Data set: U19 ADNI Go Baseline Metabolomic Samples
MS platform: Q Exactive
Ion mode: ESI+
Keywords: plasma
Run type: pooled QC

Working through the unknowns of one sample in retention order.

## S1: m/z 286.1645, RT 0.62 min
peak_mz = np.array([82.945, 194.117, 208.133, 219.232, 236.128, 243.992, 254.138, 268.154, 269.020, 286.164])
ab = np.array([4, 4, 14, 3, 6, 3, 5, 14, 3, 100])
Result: Tentative composition C14H24NO5+.
Structure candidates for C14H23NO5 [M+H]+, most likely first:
  Cladosporiumin H, COC(CC(=O)C1=C(O)C(C(C)C)NC1=O)CC(C)O: 0.11
  not listed: 0.89
Peak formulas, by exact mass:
  194.117 C11H16NO2+ loss of C3H8O3
  208.133 C12H18NO2+ loss of C2H6O3
  236.128 C13H18NO3+ loss of CH6O2
  254.138 C13H20NO4+ loss of CH4O
  268.154 C14H22NO4+ loss of H2O
  286.164 C14H24NO5+ precursor

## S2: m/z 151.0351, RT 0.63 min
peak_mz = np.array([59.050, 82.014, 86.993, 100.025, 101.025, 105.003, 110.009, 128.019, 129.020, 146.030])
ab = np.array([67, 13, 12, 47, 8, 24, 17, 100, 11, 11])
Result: Likely magnesium adduct ion: MgC5H7N2O2+. A better scan would help confirm this.

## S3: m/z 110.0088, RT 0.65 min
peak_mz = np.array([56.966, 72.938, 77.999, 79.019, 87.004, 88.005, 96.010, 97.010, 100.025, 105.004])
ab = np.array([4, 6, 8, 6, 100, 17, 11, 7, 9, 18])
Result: Likely magnesium adduct ion: MgC3H4NO2+.
